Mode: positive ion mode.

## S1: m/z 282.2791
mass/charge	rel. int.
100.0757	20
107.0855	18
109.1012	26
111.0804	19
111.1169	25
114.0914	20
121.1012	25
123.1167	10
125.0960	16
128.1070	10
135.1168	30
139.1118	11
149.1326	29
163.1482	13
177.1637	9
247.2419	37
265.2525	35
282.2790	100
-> Tentatively the lipid FA 18:1 amide (C18H35NO, [M+H]+). Confidence 0.52. Retention 8.2 min.
Peak formulas, by exact mass: 282.2790 C18H36NO+ precursor; 265.2525 C18H33O+ (NH3 lost); 247.2419 C18H31+ (H2O + NH3 lost); 149.1326 C11H17+ (C7H19NO lost); 139.1118 C9H15O+ (C9H21N lost); 135.1168 C10H15+ (C8H21NO lost); 128.1070 C7H14NO+ (C11H22 lost); 125.0960 C8H13O+ (C10H23N lost); 123.1167 C9H15+ (C9H21NO lost); 121.1012 C9H13+ (C9H23NO lost); 114.0914 C6H12NO+ (C12H24 lost); 111.1169 C8H15+ (C10H21NO lost); 111.0804 C7H11O+ (C11H25N lost); 109.1012 C8H13+ (C10H23NO lost); 107.0855 C8H11+ (C10H25NO lost); 100.0757 C5H10NO+ (C13H26 lost)

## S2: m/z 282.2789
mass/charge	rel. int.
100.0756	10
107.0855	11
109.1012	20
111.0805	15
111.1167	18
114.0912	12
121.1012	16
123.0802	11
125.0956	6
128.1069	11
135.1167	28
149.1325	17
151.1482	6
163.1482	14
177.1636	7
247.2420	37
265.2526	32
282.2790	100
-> Tentatively the lipid FA 18:1 amide (C18H35NO, [M+H]+). Confidence 0.51. Retention 8.3 min.
Peak formulas, by exact mass: 282.2790 C18H36NO+ precursor; 265.2526 C18H33O+ (NH3 lost); 247.2420 C18H31+ (H2O + NH3 lost); 151.1482 C11H19+ (C7H17NO lost); 149.1325 C11H17+ (C7H19NO lost); 135.1167 C10H15+ (C8H21NO lost); 128.1069 C7H14NO+ (C11H22 lost); 125.0956 C8H13O+ (C10H23N lost); 123.0802 C8H11O+ (C10H25N lost); 121.1012 C9H13+ (C9H23NO lost); 114.0912 C6H12NO+ (C12H24 lost); 111.1167 C8H15+ (C10H21NO lost); 111.0805 C7H11O+ (C11H25N lost); 109.1012 C8H13+ (C10H23NO lost); 107.0855 C8H11+ (C10H25NO lost); 100.0756 C5H10NO+ (C13H26 lost)

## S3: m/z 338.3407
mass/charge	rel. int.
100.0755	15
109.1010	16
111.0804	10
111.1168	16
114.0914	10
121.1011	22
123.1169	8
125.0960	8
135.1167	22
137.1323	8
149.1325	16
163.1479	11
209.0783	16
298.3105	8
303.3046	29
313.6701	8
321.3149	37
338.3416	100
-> Tentatively the lipid FA 22:1 amide (C22H43NO, [M+H]+). Confidence 0.57. Retention 8.5 min.
Peak formulas, by exact mass: 338.3416 C22H44NO+ precursor; 321.3149 C22H41O+ (NH3 lost); 303.3046 C22H39+ (H2O + NH3 lost); 298.3105 C19H40NO+ (C3H4 lost); 163.1479 C12H19+ (C10H25NO lost); 149.1325 C11H17+ (C11H27NO lost); 137.1323 C10H17+; 135.1167 C10H15+; 125.0960 C8H13O+; 123.1169 C9H15+; 121.1011 C9H13+; 114.0914 C6H12NO+; 111.1168 C8H15+; 111.0804 C7H11O+; 109.1010 C8H13+; 100.0755 C5H10NO+

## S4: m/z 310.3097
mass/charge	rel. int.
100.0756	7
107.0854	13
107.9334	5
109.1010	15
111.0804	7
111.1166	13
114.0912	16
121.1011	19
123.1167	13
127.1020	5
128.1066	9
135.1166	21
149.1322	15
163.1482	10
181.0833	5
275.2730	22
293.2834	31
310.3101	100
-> Likely formula C20H39NO ([M+H]+, ion C20H40NO+). Confidence 0.83. Retention 8.6 min.
Peak formulas, by exact mass: 310.3101 C20H40NO+ precursor; 293.2834 C20H37O+ (NH3 lost); 275.2730 C20H35+ (H2O + NH3 lost); 163.1482 C12H19+ (C8H21NO lost); 149.1322 C11H17+ (C9H23NO lost); 135.1166 C10H15+ (C10H25NO lost); 128.1066 C7H14NO+ (C13H26 lost); 123.1167 C9H15+ (C11H25NO lost); 121.1011 C9H13+ (C11H27NO lost); 114.0912 C6H12NO+ (C14H28 lost); 111.1166 C8H15+ (C12H25NO lost); 111.0804 C7H11O+ (C13H29N lost); 109.1010 C8H13+; 107.0854 C8H11+; 100.0756 C5H10NO+

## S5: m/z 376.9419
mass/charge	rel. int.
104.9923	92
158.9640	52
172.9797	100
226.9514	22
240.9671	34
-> Reads as salt cluster ion (C6H7O10Na6+). Confidence 0.74. Retention 10.8 min.

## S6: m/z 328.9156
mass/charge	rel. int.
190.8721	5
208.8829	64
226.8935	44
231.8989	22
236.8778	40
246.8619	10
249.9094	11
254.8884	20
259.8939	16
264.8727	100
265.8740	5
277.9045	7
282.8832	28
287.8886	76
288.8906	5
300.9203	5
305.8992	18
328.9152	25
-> Reads as inorganic or metal-containing ion. Confidence 0.80. Retention 11.0 min.

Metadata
Species: Mus musculus
Acquired on: Q Exactive
Study design: Primary mouse neuronal cultures were fractionated by C18 reversed-phase chromatography and the collected fractions analysed by untargeted LC-MS/MS.
Extract: methanol-water (1:1), C18 fractions
Method: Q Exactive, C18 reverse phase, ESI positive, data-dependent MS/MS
Material: primary neuronal culture
Title: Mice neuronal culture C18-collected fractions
Tags: Mice neuronal cultures
